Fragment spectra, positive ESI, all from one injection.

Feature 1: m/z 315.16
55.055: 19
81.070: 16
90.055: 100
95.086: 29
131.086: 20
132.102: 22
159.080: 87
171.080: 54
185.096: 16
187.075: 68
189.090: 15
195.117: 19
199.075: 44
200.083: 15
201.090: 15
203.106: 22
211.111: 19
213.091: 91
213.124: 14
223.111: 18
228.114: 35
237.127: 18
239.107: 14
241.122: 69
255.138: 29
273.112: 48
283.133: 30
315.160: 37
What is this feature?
Probably not a sample metabolite as such: calcium adduct ion, CaC16H28O2Na+. RT = 6.9 min

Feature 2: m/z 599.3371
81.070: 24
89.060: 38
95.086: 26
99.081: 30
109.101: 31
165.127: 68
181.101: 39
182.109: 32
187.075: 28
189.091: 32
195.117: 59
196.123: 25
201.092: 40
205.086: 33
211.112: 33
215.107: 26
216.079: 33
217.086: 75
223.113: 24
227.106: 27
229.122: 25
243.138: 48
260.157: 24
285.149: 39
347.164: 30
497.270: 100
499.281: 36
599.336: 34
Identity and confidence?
Low-mass fragments fit 165.127 C11H17O+, 109.101 C8H13+, 99.081 C6H11O+, 95.086 C7H11+, 89.060 C4H9O2+, 81.070 C6H9+. Possible markers: 89.060 (polyethylene glycol unit). RT = 7.0 min

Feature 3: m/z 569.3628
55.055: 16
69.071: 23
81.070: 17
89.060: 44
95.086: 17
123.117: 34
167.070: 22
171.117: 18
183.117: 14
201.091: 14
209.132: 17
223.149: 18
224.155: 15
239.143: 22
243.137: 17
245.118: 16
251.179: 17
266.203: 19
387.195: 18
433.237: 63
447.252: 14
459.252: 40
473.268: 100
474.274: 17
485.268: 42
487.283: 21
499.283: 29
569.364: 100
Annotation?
Low-mass fragments fit 171.117 C13H15+, 123.117 C9H15+, 95.086 C7H11+, 89.060 C4H9O2+, 81.070 C6H9+, 69.071 C5H9+, 55.055 C4H7+. Possible markers: 89.060 (polyethylene glycol unit). RT = 7.1 min

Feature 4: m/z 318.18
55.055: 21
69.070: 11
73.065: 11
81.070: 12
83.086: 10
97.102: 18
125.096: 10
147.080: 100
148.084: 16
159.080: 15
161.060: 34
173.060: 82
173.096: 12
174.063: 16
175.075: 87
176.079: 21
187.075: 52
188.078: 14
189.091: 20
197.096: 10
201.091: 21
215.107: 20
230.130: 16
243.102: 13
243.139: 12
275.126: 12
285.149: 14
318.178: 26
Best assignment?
Probably not a sample metabolite as such: calcium adduct ion, CaC11H31N2O4Na+. RT = 7.2 min

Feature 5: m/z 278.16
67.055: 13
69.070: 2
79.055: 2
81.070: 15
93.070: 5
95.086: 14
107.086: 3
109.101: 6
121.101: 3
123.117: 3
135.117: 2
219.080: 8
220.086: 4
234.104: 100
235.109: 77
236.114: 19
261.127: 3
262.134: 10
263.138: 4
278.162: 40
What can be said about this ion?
Low-mass fragments fit 109.101 C8H13+, 95.086 C7H11+, 81.070 C6H9+, 67.055 C5H7+. RT = 7.2 min

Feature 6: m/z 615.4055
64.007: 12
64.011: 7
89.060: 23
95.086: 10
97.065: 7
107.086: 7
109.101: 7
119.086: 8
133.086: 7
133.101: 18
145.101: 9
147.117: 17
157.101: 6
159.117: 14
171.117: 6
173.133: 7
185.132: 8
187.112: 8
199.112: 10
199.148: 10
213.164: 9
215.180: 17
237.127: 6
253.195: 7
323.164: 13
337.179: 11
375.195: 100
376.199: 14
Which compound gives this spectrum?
Low-mass fragments fit 173.133 C13H17+, 171.117 C13H15+, 159.117 C12H15+, 157.101 C12H13+, 147.117 C11H15+, 145.101 C11H13+, 133.101 C10H13+, 133.086 C6H13O3+, 119.086 C9H11+, 109.101 C8H13+, 107.086 C8H11+, 97.065 C6H9O+, 95.086 C7H11+, 89.060 C4H9O2+. Possible markers: 89.060 (polyethylene glycol unit). RT = 7.2 min

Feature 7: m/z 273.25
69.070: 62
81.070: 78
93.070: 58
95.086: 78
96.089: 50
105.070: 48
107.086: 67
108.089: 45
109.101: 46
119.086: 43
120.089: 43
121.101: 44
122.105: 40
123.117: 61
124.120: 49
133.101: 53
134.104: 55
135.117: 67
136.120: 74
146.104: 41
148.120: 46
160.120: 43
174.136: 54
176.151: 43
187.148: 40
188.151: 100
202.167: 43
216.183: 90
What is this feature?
Low-mass fragments fit 69.070 C5H9+. RT = 7.3 min

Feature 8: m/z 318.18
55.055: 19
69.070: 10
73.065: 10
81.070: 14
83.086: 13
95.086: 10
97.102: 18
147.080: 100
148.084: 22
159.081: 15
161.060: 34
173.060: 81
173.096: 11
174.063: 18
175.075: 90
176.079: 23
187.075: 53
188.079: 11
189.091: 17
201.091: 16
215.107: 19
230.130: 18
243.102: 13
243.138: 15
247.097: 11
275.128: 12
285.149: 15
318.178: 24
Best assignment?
Probably not a sample metabolite as such: calcium adduct ion, CaC11H31N2O4Na+. RT = 7.6 min

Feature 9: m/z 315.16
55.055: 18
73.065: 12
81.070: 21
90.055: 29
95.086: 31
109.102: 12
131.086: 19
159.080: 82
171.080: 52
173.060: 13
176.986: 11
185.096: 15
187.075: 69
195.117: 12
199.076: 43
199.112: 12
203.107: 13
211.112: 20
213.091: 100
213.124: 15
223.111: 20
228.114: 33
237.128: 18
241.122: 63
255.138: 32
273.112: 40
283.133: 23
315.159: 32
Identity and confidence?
Probably not a sample metabolite as such: calcium adduct ion, CaC16H28O2Na+. RT = 7.7 min

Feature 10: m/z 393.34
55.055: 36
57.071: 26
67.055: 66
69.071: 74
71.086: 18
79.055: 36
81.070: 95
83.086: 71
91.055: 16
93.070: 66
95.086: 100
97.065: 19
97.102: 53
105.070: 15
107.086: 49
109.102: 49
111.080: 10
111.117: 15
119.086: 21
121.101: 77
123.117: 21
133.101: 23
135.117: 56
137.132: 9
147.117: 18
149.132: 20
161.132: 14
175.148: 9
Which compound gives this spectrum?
Low-mass fragments fit 161.132 C12H17+, 149.132 C11H17+, 147.117 C11H15+, 137.132 C10H17+, 135.117 C10H15+, 133.101 C10H13+, 123.117 C9H15+, 121.101 C9H13+, 119.086 C9H11+, 111.117 C8H15+, 111.080 C7H11O+, 109.102 C8H13+, 107.086 C8H11+, 105.070 C8H9+, 97.102 C7H13+, 97.065 C6H9O+, 95.086 C7H11+, 93.070 C7H9+, 91.055 C7H7+, 83.086 C6H11+, 81.070 C6H9+, 79.055 C6H7+, 69.071 C5H9+. Possible markers: 91.055 (benzyl or tropylium). RT = 7.9 min

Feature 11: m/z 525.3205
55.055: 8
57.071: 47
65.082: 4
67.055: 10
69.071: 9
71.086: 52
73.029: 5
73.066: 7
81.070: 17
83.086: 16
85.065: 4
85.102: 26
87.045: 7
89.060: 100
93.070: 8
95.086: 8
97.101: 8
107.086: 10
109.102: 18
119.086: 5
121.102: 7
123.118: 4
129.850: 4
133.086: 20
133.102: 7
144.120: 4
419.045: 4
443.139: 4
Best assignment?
Low-mass fragments fit 133.086 C6H13O3+, 121.102 C9H13+, 109.102 C8H13+, 97.101 C7H13+, 95.086 C7H11+, 93.070 C7H9+, 89.060 C4H9O2+, 85.102 C6H13+, 83.086 C6H11+, 81.070 C6H9+, 73.029 C3H5O2+. Possible markers: 133.086 (polyethylene glycol unit), 89.060 (polyethylene glycol unit). RT = 8.0 min

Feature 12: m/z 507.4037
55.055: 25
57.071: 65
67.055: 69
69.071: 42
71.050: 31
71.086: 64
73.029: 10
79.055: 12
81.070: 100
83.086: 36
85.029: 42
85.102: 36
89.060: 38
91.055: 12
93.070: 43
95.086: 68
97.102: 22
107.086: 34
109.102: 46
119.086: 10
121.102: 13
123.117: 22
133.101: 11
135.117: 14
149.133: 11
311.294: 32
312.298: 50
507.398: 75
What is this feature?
Low-mass fragments fit 149.133 C11H17+, 135.117 C10H15+, 133.101 C10H13+, 123.117 C9H15+, 121.102 C9H13+, 119.086 C9H11+, 109.102 C8H13+, 107.086 C8H11+, 97.102 C7H13+, 95.086 C7H11+, 93.070 C7H9+, 91.055 C7H7+, 89.060 C4H9O2+, 85.102 C6H13+, 85.029 C4H5O2+, 83.086 C6H11+, 81.070 C6H9+, 79.055 C6H7+, 73.029 C3H5O2+, 71.050 C4H7O+. Possible markers: 89.060 (polyethylene glycol unit). RT = 8.4 min

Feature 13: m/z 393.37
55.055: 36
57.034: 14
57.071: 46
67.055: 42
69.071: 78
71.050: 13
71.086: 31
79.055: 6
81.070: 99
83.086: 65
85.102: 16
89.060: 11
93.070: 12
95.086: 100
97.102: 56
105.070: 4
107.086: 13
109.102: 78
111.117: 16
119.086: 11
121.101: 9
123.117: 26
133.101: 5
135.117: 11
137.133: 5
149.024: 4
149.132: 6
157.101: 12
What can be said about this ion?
Low-mass fragments fit 157.101 C12H13+, 149.132 C11H17+, 135.117 C10H15+, 123.117 C9H15+, 121.101 C9H13+, 119.086 C9H11+, 111.117 C8H15+, 109.102 C8H13+, 107.086 C8H11+, 97.102 C7H13+, 95.086 C7H11+, 93.070 C7H9+, 89.060 C4H9O2+, 85.102 C6H13+, 83.086 C6H11+, 81.070 C6H9+, 79.055 C6H7+, 71.050 C4H7O+, 67.055 C5H7+. RT = 8.6 min

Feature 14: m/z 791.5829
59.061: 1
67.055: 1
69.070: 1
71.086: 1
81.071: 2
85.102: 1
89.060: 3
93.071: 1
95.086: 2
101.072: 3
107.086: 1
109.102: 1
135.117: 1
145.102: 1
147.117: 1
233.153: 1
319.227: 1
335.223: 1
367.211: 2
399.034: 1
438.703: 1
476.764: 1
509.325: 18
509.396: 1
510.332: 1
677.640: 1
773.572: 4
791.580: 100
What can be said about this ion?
Low-mass fragments fit 135.117 C10H15+, 107.086 C8H11+, 101.072 C4H9N2O+, 95.086 C7H11+, 71.086 C5H11+. RT = 8.7 min

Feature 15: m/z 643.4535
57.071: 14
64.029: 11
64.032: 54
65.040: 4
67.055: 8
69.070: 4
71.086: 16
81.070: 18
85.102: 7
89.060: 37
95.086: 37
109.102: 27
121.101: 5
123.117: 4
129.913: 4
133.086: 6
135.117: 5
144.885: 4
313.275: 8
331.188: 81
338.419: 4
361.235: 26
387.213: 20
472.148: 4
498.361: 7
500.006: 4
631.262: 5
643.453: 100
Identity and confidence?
Low-mass fragments fit 135.117 C10H15+, 133.086 C6H13O3+, 121.101 C9H13+, 109.102 C8H13+, 95.086 C7H11+, 89.060 C4H9O2+, 85.102 C6H13+, 81.070 C6H9+. Possible markers: 89.060 (polyethylene glycol unit). RT = 8.7 min

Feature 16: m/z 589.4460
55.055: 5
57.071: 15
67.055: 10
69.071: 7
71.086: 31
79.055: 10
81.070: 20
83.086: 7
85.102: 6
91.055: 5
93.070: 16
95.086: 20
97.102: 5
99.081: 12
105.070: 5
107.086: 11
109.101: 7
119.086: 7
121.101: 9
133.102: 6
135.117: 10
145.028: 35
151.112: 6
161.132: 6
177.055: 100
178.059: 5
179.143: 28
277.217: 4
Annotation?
Low-mass fragments fit 161.132 C12H17+, 151.112 C10H15O+, 135.117 C10H15+, 133.102 C10H13+, 121.101 C9H13+, 119.086 C9H11+, 109.101 C8H13+, 107.086 C8H11+, 105.070 C8H9+, 99.081 C6H11O+, 95.086 C7H11+, 93.070 C7H9+, 91.055 C7H7+, 85.102 C6H13+, 83.086 C6H11+, 81.070 C6H9+, 79.055 C6H7+, 71.086 C5H11+. RT = 9.2 min

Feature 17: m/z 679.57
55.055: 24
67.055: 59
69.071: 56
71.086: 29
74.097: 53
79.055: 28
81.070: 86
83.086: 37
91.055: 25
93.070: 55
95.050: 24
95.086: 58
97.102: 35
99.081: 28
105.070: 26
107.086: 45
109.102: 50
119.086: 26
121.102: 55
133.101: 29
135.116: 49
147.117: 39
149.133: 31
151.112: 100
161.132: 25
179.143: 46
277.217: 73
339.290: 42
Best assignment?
Tentative composition C41H76NO6+. The selected precursor is its M+1 isotope peak. RT = 9.2 min

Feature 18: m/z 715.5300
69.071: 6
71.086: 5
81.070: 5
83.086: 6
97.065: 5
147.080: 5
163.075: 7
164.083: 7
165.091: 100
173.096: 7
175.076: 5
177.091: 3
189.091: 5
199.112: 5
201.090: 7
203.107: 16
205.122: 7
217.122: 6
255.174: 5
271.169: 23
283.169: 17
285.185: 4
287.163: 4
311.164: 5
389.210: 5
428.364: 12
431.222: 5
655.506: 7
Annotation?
Low-mass fragments fit 83.086 C6H11+, 81.070 C6H9+, 69.071 C5H9+. RT = 10.1 min

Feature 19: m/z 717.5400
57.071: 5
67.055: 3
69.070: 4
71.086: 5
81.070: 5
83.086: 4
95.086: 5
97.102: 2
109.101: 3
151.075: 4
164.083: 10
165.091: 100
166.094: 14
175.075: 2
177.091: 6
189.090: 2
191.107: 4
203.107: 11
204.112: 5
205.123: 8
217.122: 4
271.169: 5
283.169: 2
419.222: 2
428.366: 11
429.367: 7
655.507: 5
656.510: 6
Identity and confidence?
Low-mass fragments fit 95.086 C7H11+, 81.070 C6H9+. RT = 10.1 min

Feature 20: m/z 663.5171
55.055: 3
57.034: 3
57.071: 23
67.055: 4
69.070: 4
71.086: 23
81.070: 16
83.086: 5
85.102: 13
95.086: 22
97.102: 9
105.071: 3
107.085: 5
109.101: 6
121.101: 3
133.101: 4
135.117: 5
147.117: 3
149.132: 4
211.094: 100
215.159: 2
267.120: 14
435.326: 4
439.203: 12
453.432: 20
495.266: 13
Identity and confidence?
Low-mass fragments fit 109.101 C8H13+, 97.102 C7H13+, 95.086 C7H11+, 85.102 C6H13+, 83.086 C6H11+, 81.070 C6H9+. RT = 10.3 min

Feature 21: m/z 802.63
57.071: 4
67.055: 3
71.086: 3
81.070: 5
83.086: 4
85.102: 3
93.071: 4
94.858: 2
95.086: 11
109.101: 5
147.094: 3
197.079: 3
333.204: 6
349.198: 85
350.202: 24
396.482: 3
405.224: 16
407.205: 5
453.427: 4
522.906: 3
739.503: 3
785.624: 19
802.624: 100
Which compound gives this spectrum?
Low-mass fragments fit 109.101 C8H13+, 95.086 C7H11+, 83.086 C6H11+, 81.070 C6H9+. RT = 11.0 min

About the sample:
Organism: Euphorbiaceae
Mass spectrometer: Q-Exactive Plus
Preparation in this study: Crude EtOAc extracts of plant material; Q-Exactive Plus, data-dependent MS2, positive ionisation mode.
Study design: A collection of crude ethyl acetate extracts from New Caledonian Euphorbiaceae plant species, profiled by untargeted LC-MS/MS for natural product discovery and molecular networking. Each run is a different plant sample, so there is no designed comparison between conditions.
Setting: New Caledonia
Method: Q-Exactive Plus, ddMS2, positive mode
Material: plant crude extract
Extract: ethyl acetate
Title: New Caledonian Euphorbiaceae part1
Keywords: euphorbiaceae, new-caledonia
Repository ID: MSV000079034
